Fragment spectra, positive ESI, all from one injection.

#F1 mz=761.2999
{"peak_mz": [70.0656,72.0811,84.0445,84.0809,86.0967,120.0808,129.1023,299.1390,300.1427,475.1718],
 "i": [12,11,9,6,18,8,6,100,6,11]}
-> Tentative composition C39H45N4O12+. Observed at 5.3 min.
Candidates for C39H44N4O12 [M+H]+, with the chance of each: Bilirubin glucuronide, C=CC1=C(C)C(=Cc2[nH]c(Cc3[nH]c(C=C4NC(=O)C(C)=C4C=C)c(C)c3CCC(=O)O)c(CCC(=O)OC3OC(C(=O)O)C(O)C(O)C3O)c2C)NC1=O 0.30 | mono(glucosyluronic acid)bilirubin, C=CC1=C(C)C(=Cc2[nH]c(Cc3[nH]c(C=C4NC(=O)C(C)=C4C=C)c(C)c3CCC(=O)OC3OC(C(=O)O)C(O)C(O)C3O)c(CCC(=O)O)c2C)NC1=O 0.15 | other 0.55
Peak assignments: 475.1718: C23H27N2O9+ | 299.1390: C17H19N2O3+ | 120.0808: C8H10N+ | 86.0967: C5H12N+ | 84.0809: C5H10N+ | 84.0445: C4H6NO+ | 72.0811: C4H10N+ | 70.0656: C4H8N+

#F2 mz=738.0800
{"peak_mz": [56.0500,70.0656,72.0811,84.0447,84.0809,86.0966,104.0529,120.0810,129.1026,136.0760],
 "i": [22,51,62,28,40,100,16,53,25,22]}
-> Low-mass fragments fit 136.0760 C8H10NO+, 120.0810 C8H10N+, 86.0966 C5H12N+, 84.0809 C5H10N+, 84.0447 C4H6NO+, 72.0811 C4H10N+, 70.0656 C4H8N+, 56.0500 C3H6N+. Observed at 5.3 min.

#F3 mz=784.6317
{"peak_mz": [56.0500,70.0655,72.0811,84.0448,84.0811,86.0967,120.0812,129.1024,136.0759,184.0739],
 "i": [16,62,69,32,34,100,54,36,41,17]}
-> Low-mass fragments fit 136.0759 C8H10NO+, 120.0812 C8H10N+, 86.0967 C5H12N+, 84.0811 C5H10N+, 84.0448 C4H6NO+, 72.0811 C4H10N+, 70.0655 C4H8N+, 56.0500 C3H6N+. Observed at 5.4 min.

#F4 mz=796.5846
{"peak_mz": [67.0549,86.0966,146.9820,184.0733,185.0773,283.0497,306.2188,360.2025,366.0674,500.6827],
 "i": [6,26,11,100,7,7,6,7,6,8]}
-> Low-mass fragments fit 86.0966 C5H12N+, 67.0549 C5H7+. Observed at 7.7 min.

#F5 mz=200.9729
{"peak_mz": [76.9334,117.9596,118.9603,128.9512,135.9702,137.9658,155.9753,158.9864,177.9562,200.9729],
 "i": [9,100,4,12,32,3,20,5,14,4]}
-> Likely inorganic or metal-containing ion. Observed at 7.8 min.

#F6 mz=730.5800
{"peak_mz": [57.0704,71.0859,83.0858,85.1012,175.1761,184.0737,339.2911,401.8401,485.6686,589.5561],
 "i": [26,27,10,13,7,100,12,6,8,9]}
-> Low-mass fragments fit 85.1012 C6H13+, 83.0858 C6H11+, 71.0859 C5H11+, 57.0704 C4H9+. Observed at 9.0 min.

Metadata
Sample origin: Mus musculus
Mass spectrometer: Q Exactive
Method: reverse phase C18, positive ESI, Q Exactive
Extract: methanol-water (1:1)
Material: duodenum
Title: ABX 3D Mouse Plates 1-16
MassIVE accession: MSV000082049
